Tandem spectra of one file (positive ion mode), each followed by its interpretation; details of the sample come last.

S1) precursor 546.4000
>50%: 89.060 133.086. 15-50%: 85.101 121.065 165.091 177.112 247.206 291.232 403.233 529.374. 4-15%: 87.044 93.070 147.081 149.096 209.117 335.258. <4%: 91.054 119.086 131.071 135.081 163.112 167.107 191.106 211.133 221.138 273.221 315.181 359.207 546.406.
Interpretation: Tentatively CCCCCCCCCc1ccc(OCCOCCOCCOCCOCCOCCOCCO)cc1 or a related isomer (C29H52O8, [M+NH4]+). RT 10.7 min.
Fragment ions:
546.406 C29H56NO8+ precursor
529.374 C29H53O8+ (NH3 lost)
403.233 C20H35O8+
291.232 C19H31O2+
247.206 C17H27O+
209.117 C12H17O3+
165.091 C10H13O2+
149.096 C10H13O+
147.081 C10H11O+
121.065 C8H9O+
93.070 C7H9+
87.044 C4H7O2+
85.101 C6H13+
Candidates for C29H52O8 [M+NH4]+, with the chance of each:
22% CCCCCCCCCc1ccc(OCCOCCOCCOCCOCCOCCOCCO)cc1
18% CCCCCCC(C)(C)c1ccc(OCCOCCOCCOCCOCCOCCOCCO)cc1
60% none of these

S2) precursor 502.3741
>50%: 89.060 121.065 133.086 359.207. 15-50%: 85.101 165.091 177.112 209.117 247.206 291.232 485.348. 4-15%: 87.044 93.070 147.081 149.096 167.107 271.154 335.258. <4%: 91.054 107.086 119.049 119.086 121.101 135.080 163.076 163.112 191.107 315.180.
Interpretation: Tentatively CCCCCCCCCc1ccc(OCCOCCOCCOCCOCCOCCO)cc1 or a related isomer (C27H48O7, [M+NH4]+). RT 10.8 min.
Fragment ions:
485.348 C27H49O7+ (NH3 lost)
359.207 C18H31O7+
271.154 C14H23O5+
247.206 C17H27O+
209.117 C12H17O3+
167.107 C10H15O2+
165.091 C10H13O2+
149.096 C10H13O+
147.081 C10H11O+
121.065 C8H9O+
93.070 C7H9+
87.044 C4H7O2+
85.101 C6H13+
Candidates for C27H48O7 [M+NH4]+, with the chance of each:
21% CCCCCCC(C)(C)c1ccc(OCCOCCOCCOCCOCCOCCO)cc1
14% CCCCCCCCCc1ccc(OCCOCCOCCOCCOCCOCCO)cc1
65% none of these

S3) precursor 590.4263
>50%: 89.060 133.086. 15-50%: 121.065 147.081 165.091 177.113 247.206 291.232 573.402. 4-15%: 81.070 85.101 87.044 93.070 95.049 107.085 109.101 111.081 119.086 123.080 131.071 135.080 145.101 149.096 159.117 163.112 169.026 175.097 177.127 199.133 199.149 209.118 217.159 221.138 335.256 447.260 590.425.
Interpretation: Tentatively CCCCCCCCCc1ccc(OCCOCCOCCOCCOCCOCCOCCOCCO)cc1 or a related isomer (C31H56O9, [M+NH4]+). RT 10.8 min.
Fragment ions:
590.425 C31H60NO9+ precursor
447.260 C22H39O9+
291.232 C19H31O2+
247.206 C17H27O+
217.159 C15H21O+
209.118 C12H17O3+
199.149 C15H19+
199.133 C11H19O3+
177.127 C12H17O+
175.097 C8H15O4+
165.091 C10H13O2+
163.112 C11H15O+
159.117 C12H15+
149.096 C10H13O+
147.081 C10H11O+
145.101 C11H13+
135.080 C9H11O+
131.071 C6H11O3+
123.080 C8H11O+
121.065 C8H9O+
119.086 C9H11+
111.081 C7H11O+
109.101 C8H13+
107.085 C8H11+
95.049 C6H7O+
93.070 C7H9+
87.044 C4H7O2+
85.101 C6H13+
81.070 C6H9+
Candidates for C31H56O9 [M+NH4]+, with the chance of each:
30% CCCCCCCCCc1ccc(OCCOCCOCCOCCOCCOCCOCCOCCO)cc1
20% CCCCCCC(C)(C)c1ccc(OCCOCCOCCOCCOCCOCCOCCOCCO)cc1
50% none of these

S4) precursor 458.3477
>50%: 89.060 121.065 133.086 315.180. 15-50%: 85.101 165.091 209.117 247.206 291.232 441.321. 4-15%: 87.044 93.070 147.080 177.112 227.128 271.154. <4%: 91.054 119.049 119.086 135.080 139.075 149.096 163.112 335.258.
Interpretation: Tentatively CCCCCCCCCc1ccc(OCCOCCOCCOCCOCCO)cc1 or a related isomer (C25H44O6, [M+NH4]+). RT 10.8 min.
Fragment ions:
441.321 C25H45O6+ (NH3 lost)
315.180 C16H27O6+
271.154 C14H23O5+
247.206 C17H27O+
227.128 C12H19O4+
209.117 C12H17O3+
165.091 C10H13O2+
147.080 C10H11O+
121.065 C8H9O+
93.070 C7H9+
87.044 C4H7O2+
85.101 C6H13+
Candidates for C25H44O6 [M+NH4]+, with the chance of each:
28% CCCCCCC(C)(C)c1ccc(OCCOCCOCCOCCOCCO)cc1
14% CCCCCCCCCc1ccc(OCCOCCOCCOCCOCCO)cc1
58% none of these

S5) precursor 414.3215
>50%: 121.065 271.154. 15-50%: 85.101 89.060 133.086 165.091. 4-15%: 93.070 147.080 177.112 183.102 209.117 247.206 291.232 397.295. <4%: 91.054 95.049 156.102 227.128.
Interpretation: C23H44NO5+; most likely C23H40O5 as [M+NH4]+. No structure assigned. RT 10.8 min.
Fragment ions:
397.295 C23H41O5+ (NH3 lost)
271.154 C14H23O5+
209.117 C12H17O3+
183.102 C10H15O3+
165.091 C10H13O2+
147.080 C10H11O+
121.065 C8H9O+
93.070 C7H9+
85.101 C6H13+
Candidates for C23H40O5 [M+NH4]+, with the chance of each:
30% CCCCCCC(C)(C)c1ccc(OCCOCCOCCOCCO)cc1
70% none of these

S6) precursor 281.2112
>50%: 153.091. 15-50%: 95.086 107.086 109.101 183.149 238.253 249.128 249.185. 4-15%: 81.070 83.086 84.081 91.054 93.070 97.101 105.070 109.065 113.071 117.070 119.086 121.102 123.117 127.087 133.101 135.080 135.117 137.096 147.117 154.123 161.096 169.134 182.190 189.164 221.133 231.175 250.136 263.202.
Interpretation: Precursor loses H2O to 263.202, CH4O to 249.185. Small ions: 153.091 C9H13O2+, 147.117 C11H15+, 137.096 C9H13O+, 135.117 C10H15+, 135.080 C9H11O+, 133.101 C10H13+, 123.117 C9H15+, 121.102 C9H13+, 119.086 C9H11+, 109.101 C8H13+, 109.065 C7H9O+, 107.086 C8H11+, 105.070 C8H9+, 97.101 C7H13+, 95.086 C7H11+, 93.070 C7H9+, 91.054 C7H7+, 83.086 C6H11+, 81.070 C6H9+. RT 10.8 min.

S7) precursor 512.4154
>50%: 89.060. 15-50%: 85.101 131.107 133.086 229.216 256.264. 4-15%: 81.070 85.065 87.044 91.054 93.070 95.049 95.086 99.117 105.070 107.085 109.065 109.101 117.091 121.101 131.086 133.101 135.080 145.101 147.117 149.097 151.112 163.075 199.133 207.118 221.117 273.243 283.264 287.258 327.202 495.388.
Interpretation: C26H58NO8+; most likely C26H54O8 as [M+NH4]+. No structure assigned. A better scan would help confirm this. RT 10.8 min.
Fragment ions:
327.202 C14H31O8+
273.243 C16H33O3+
256.264 C16H34NO+
229.216 C14H29O2+
221.117 C13H17O3+
199.133 C11H19O3+
163.075 C10H11O2+
151.112 C10H15O+
149.097 C10H13O+
147.117 C11H15+
145.101 C11H13+
135.080 C9H11O+
133.101 C10H13+
133.086 C6H13O3+
131.107 C7H15O2+
131.086 C10H11+
121.101 C9H13+
117.091 C6H13O2+
109.101 C8H13+
109.065 C7H9O+
107.085 C8H11+
105.070 C8H9+
99.117 C7H15+
95.086 C7H11+
95.049 C6H7O+
93.070 C7H9+
91.054 C7H7+
89.060 C4H9O2+
87.044 C4H7O2+
85.101 C6H13+
85.065 C5H9O+
81.070 C6H9+
Candidates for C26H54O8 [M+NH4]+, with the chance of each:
18% Dodecylheptaglycol, CCCCCCCCCCCCOCCOCCOCCOCCOCCOCCOCCO
82% none of these

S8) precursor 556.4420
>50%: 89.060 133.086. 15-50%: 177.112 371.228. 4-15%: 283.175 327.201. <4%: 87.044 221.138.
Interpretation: Likely Octaethylene glycol monododecyl ether, CCCCCCCCCCCCOCCOCCOCCOCCOCCOCCOCCOCCO or a close isomer (C28H58O9, [M+NH4]+). Class: Organooxygen compounds. RT 10.9 min.
Fragment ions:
371.228 C16H35O9+
327.201 C14H31O8+
283.175 C12H27O7+
177.112 C8H17O4+
133.086 C6H13O3+
89.060 C4H9O2+
Candidates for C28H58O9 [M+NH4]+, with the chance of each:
74% Octaethylene glycol monododecyl ether, CCCCCCCCCCCCOCCOCCOCCOCCOCCOCCOCCOCCO
26% none of these

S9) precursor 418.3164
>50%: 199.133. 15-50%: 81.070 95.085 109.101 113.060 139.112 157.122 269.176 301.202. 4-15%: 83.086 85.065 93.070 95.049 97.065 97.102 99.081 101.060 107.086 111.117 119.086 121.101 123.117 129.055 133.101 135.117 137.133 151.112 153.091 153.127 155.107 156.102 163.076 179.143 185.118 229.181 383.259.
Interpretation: Ion formula probably C22H44NO6+. RT 10.9 min.
Fragment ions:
199.133 C11H19O3+
185.118 C10H17O3+
179.143 C12H19O+
163.076 C10H11O2+
157.122 C9H17O2+
156.102 C8H14NO2+
155.107 C9H15O2+
153.127 C10H17O+
153.091 C9H13O2+
151.112 C10H15O+
139.112 C9H15O+
137.133 C10H17+
135.117 C10H15+
133.101 C10H13+
129.055 C6H9O3+
123.117 C9H15+
121.101 C9H13+
119.086 C9H11+
113.060 C6H9O2+
111.117 C8H15+
109.101 C8H13+
107.086 C8H11+
101.060 C5H9O2+
99.081 C6H11O+
97.102 C7H13+
97.065 C6H9O+
95.085 C7H11+
95.049 C6H7O+
93.070 C7H9+
85.065 C5H9O+
83.086 C6H11+
81.070 C6H9+

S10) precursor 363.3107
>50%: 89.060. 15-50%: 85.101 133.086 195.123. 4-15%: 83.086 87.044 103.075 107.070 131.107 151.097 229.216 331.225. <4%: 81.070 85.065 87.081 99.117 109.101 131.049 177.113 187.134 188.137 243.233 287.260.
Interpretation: Tentatively 3,6,9,12-Tetraoxatetracosan-1-ol, CCCCCCCCCCCCOCCOCCOCCOCCO or a related isomer (C20H42O5, [M+H]+). Class: Organooxygen compounds. RT 10.9 min.
Fragment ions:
229.216 C14H29O2+
195.123 C8H19O5+
151.097 C6H15O4+
131.107 C7H15O2+
107.070 C4H11O3+
103.075 C5H11O2+
87.044 C4H7O2+
85.101 C6H13+
83.086 C6H11+
Candidates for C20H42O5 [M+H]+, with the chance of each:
29% 3,6,9,12-Tetraoxatetracosan-1-ol, CCCCCCCCCCCCOCCOCCOCCOCCO
3% 2-[2-[2-[2-(3-methylundecoxy)ethoxy]ethoxy]ethoxy]ethanol, CCCCCCCCC(C)CCOCCOCCOCCOCCO
68% none of these

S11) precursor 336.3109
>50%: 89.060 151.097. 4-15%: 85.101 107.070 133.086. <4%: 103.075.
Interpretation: Likely Triethylene Glycol Monododecyl Ether, CCCCCCCCCCCCOCCOCCOCCO or a close isomer (C18H38O4, [M+NH4]+). RT 10.9 min.
Fragment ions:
151.097 C6H15O4+
107.070 C4H11O3+
85.101 C6H13+
Candidates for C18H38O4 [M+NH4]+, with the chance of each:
72% Triethylene Glycol Monododecyl Ether, CCCCCCCCCCCCOCCOCCOCCO
6% 2-[2-[2-(10-methylundecoxy)ethoxy]ethoxy]ethanol, CC(C)CCCCCCCCCOCCOCCOCCO
5% 2-[2-[2-(3-methylundecoxy)ethoxy]ethoxy]ethanol, CCCCCCCCC(C)CCOCCOCCOCCO
4% 2-[2-[2-(9-methylundecoxy)ethoxy]ethoxy]ethanol, CCC(C)CCCCCCCCOCCOCCOCCO
3% 2-[2-[2-(5-methylundecoxy)ethoxy]ethoxy]ethanol, CCCCCCC(C)CCCCOCCOCCOCCO
10% none of these

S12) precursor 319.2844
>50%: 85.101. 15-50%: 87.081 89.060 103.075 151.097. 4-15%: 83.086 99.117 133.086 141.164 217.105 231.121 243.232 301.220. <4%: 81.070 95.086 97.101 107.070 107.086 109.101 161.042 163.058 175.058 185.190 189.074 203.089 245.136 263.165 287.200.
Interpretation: Tentatively Triethylene Glycol Monododecyl Ether, CCCCCCCCCCCCOCCOCCOCCO or a related isomer (C18H38O4, [M+H]+). Class: Organooxygen compounds. RT 10.9 min.
Fragment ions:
243.232 C15H31O2+ (C3H8O2 lost)
151.097 C6H15O4+
141.164 C10H21+
103.075 C5H11O2+
99.117 C7H15+
87.081 C5H11O+
85.101 C6H13+
83.086 C6H11+

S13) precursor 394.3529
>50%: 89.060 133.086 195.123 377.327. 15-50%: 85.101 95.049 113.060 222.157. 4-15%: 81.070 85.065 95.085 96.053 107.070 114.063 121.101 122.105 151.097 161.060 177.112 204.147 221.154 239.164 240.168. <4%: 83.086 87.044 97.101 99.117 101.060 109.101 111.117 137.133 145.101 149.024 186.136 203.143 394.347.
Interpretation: C21H48NO5+; most likely C21H44O5 as [M+NH4]+. No structure assigned. Class: Organooxygen compounds. A better scan would help confirm this. RT 10.9 min.
Fragment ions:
377.327 C21H45O5+ (NH3 lost)
195.123 C8H19O5+
151.097 C6H15O4+
121.101 C9H13+
113.060 C6H9O2+
107.070 C4H11O3+
95.085 C7H11+
95.049 C6H7O+
85.101 C6H13+
85.065 C5H9O+
81.070 C6H9+
Candidates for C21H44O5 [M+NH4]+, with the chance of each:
19% 2-[2-[2-(2-tridecoxyethoxy)ethoxy]ethoxy]ethanol, CCCCCCCCCCCCCOCCOCCOCCOCCO
81% none of these

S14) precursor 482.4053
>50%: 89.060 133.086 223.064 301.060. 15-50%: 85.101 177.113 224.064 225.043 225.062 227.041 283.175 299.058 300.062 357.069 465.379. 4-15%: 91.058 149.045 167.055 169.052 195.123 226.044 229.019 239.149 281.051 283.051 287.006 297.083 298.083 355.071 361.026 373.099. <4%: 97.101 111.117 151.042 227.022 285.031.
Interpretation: C25H56NO7+; most likely C25H52O7 as [M+NH4]+. No structure assigned. RT 11.0 min.

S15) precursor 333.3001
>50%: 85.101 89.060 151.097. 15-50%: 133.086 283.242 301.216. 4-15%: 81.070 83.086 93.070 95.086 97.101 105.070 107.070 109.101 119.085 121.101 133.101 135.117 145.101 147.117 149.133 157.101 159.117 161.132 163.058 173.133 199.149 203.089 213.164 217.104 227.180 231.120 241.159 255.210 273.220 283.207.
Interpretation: Tentatively 2-[2-(2-tridecoxyethoxy)ethoxy]ethanol, CCCCCCCCCCCCCOCCOCCOCCO or a related isomer (C19H40O4, [M+H]+). RT 11.0 min.
Fragment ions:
161.132 C12H17+
151.097 C6H15O4+
149.133 C11H17+
147.117 C11H15+
135.117 C10H15+
133.101 C10H13+
121.101 C9H13+
119.085 C9H11+
109.101 C8H13+
107.070 C4H11O3+
105.070 C8H9+
97.101 C7H13+
95.086 C7H11+
93.070 C7H9+
85.101 C6H13+
83.086 C6H11+
81.070 C6H9+
Candidates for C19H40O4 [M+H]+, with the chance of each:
18% 2-[2-(2-tridecoxyethoxy)ethoxy]ethanol, CCCCCCCCCCCCCOCCOCCOCCO
82% none of these

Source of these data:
Source given for the study: environmental samples
Acquired on: Q Exactive
Setting: coral reef
Material: reef water dissolved organic matter
Study: Moorea2021 Diel PearlJam Recharge
Accession: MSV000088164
